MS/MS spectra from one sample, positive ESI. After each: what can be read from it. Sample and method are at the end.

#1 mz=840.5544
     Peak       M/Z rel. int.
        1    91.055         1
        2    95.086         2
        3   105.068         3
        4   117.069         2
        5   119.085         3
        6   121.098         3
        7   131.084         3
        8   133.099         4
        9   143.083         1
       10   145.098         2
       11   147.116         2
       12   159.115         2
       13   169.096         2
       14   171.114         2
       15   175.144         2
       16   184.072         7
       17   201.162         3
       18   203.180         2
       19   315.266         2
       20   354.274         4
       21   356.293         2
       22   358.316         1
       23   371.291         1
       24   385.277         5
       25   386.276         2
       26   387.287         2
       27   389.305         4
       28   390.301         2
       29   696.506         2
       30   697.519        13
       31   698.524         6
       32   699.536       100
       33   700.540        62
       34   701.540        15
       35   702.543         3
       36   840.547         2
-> Composition C49H79NO8P+; not identified further. tR 11.0 min.

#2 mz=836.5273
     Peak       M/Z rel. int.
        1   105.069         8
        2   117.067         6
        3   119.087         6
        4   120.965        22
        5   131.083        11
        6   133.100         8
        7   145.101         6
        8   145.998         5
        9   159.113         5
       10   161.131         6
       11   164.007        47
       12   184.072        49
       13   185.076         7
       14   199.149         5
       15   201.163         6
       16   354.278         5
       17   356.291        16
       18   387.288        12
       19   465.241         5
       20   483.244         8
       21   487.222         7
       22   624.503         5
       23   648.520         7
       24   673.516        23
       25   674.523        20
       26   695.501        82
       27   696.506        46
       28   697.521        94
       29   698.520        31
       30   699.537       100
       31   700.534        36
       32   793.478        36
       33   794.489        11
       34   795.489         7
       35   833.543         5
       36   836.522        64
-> Precursor loses C2H8NO4P to 695.501. Low-mass fragments fit 161.131 C12H17+, 133.100 C10H13+, 105.069 C8H9+. tR 10.6 min.

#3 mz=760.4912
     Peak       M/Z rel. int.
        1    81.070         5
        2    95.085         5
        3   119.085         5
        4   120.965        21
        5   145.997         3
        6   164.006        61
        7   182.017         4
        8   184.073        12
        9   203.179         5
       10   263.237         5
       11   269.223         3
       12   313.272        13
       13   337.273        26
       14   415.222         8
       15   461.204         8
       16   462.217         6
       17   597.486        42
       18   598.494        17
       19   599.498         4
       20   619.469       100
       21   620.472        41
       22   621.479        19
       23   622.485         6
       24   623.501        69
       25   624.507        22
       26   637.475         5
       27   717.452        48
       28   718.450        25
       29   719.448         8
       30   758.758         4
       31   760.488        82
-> Tentative composition C41H72NNaO8P+. tR 10.8 min.
Annotated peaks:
- 760.488: C41H72NNaO8P+ (precursor)
- 597.486: C39H65O4+ loss of C2H7NNaO4P
- 462.217: C19H38NNaO8P+
- 461.204: C23H35NaO6P+
- 313.272: C19H37O3+
- 182.017: C2H10NNaO5P+
- 164.006: C2H8NNaO4P+
- 119.085: C9H11+
- 95.085: C7H11+
- 81.070: C6H9+

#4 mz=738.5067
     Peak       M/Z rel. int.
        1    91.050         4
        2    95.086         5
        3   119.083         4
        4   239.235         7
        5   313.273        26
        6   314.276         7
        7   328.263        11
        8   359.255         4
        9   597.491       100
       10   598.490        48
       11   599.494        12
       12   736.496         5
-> Composition C41H73NO8P+; not identified further. tR 11.3 min.

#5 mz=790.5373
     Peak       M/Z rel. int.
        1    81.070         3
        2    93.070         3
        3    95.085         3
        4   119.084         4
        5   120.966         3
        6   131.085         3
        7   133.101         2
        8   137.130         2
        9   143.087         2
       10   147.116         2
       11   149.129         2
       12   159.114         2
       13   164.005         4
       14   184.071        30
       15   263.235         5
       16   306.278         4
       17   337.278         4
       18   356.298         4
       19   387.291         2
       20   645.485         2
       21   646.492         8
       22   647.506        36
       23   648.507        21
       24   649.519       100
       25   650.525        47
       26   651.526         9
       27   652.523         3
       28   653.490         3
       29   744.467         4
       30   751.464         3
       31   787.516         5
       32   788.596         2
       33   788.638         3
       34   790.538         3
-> Composition C45H77NO8P+; not identified further. tR 10.9 min.

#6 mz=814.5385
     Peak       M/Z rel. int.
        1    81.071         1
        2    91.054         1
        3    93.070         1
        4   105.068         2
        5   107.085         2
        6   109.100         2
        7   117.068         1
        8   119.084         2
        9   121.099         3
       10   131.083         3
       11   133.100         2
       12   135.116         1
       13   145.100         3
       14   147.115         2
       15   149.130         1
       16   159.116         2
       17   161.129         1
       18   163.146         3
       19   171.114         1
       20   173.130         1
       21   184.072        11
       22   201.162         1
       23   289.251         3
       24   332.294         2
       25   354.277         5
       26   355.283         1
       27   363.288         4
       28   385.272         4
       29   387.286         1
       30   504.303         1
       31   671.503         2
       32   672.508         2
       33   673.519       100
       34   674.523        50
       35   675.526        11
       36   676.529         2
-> Composition C47H77NO8P+; not identified further. tR 10.6 min.

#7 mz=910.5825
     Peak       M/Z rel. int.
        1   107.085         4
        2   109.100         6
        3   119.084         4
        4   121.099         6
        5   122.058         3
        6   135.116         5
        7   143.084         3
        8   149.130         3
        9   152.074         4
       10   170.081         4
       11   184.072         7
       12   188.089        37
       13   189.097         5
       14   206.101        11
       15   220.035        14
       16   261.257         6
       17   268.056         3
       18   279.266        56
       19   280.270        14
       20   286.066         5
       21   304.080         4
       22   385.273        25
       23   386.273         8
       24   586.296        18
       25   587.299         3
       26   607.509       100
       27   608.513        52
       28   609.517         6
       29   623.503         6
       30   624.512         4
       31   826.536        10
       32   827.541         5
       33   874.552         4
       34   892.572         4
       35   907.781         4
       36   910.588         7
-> Tentatively CCC=CCC=CCC=CCC=CCC=CCC=CCCC(=O)OC(COC=CCCCCCCCCCCCCCC)COP(=O)(O)OCCNCC1(O)OCC(O)C(O)C1O or a related isomer (C49H84NO12P, [M+H]+). tR 10.5 min.
Annotated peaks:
- 827.541: C45H80O11P+ loss of C4H5NO
- 623.503: C34H71O9+
- 608.513: C37H71NO3P+
- 607.509: C34H71O8+
- 586.296: C25H49NO12P+
- 286.066: C8H17NO8P+
- 279.266: C19H35O+
- 261.257: C19H33+
- 220.035: C7H11NO5P+
- 206.101: C8H16NO5+
- 188.089: C8H14NO4+
- 135.116: C10H15+
- 121.099: C9H13+
- 119.084: C9H11+
- 109.100: C8H13+
Candidates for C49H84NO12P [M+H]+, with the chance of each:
- CCC=CCC=CCC=CCC=CCC=CCC=CCCC(=O)OC(COC=CCCCCCCCCCCCCCC)COP(=O)(O)OCCNCC1(O)OCC(O)C(O)C1O 58%
- something else 42%

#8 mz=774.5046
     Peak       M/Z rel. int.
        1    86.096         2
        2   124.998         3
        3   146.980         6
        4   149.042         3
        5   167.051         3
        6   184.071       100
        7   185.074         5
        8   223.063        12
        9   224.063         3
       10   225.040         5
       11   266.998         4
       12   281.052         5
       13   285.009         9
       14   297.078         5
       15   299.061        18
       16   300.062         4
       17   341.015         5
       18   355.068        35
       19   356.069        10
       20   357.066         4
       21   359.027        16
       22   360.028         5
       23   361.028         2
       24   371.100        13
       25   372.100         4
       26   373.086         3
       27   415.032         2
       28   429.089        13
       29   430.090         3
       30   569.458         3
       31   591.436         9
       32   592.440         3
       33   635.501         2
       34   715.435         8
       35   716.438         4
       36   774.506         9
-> Likely the lipid PC 36:8 (C44H72NO8P, [M+H]+). tR 10.5 min.
Annotated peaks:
- 774.506: C44H73NO8P+ (precursor)
- 371.100: C20H20O5P+
- 359.027: C17H12O7P+
- 355.068: C19H16O5P+
- 341.015: C17H10O6P+

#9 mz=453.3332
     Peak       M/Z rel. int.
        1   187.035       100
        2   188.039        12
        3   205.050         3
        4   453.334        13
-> Tentative composition C28H46NaO3+. tR 10.6 min.
Annotated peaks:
- 453.334: C28H46NaO3+ (precursor)
- 187.035: C9H8NaO3+
Candidates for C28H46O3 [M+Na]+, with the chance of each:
- Cc1c(O)cc2c(c1C=O)OC(C)(CCCC(C)CCCC(C)CCCC(C)C)CC2 11%
- Cc1cc(O)c(C=O)c2c1OC(C)(CCCC(C)CCCC(C)CCCC(C)C)CC2 10%
- CC(=O)c1c(O)ccc2c1OC(C)(CCCC(C)CCCC(C)CCCC(C)C)CC2 6%
- CC(=O)c1cc2c(cc1O)OC(C)(CCCC(C)CCCC(C)CCCC(C)C)CC2 4%
- something else 69%

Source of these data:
Source given for the study: food metagenome
Acquired on: maXis
Preparation in this study: Standard ethanol extraction of food; C18 reversed-phase UHPLC; Bruker maXis Impact qTOF, positive polarity LC-MS/MS.
Study design: Untargeted LC-MS/MS metabolomics of a plate of diverse food items from the Global FoodOmics project. Samples are different foods extracted with ethanol, with solvent blanks and standard mixes run between them.
Run details: method: C18 UHPLC, positive mode, maXis Impact; material: salmon w/o spice; extract: ethanol
Title: GFOP - Food - plate25 complex mixed
Keywords: GFOP, Food, complex
MassIVE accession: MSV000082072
